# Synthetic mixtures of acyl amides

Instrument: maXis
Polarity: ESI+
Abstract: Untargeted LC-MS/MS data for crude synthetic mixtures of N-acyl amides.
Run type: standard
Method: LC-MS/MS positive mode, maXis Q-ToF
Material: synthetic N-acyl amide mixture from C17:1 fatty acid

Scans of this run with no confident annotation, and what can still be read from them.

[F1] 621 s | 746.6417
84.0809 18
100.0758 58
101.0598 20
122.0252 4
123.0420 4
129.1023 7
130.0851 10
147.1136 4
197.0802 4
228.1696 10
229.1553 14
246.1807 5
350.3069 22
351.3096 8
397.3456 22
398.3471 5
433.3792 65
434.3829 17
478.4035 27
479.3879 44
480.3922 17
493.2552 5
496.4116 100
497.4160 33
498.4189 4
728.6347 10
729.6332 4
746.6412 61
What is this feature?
Low-mass fragments fit 129.1023 C6H13N2O+, 101.0598 C5H9O2+, 100.0758 C5H10NO+, 84.0809 C5H10N+. No formula scored well. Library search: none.

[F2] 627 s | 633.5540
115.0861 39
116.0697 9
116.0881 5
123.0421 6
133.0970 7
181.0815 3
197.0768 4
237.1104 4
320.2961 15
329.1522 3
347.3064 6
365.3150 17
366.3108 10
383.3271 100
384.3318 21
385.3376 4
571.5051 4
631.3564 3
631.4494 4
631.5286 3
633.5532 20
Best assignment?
Low-mass fragments fit 133.0970 C5H13N2O2+, 116.0697 C5H10NO2+, 115.0861 C5H11N2O+. No formula scored well. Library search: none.

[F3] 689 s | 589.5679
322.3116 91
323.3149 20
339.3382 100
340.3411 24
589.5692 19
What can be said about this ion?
Candidate ion formulas, none certain: C38H73N2O2+ (60% of fragment height). If right, neutral C38H72N2O2, [M+H]+. Under C38H73N2O2+: assigned ions: 339.3382 C21H43N2O+, 322.3116 C21H40NO+. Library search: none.
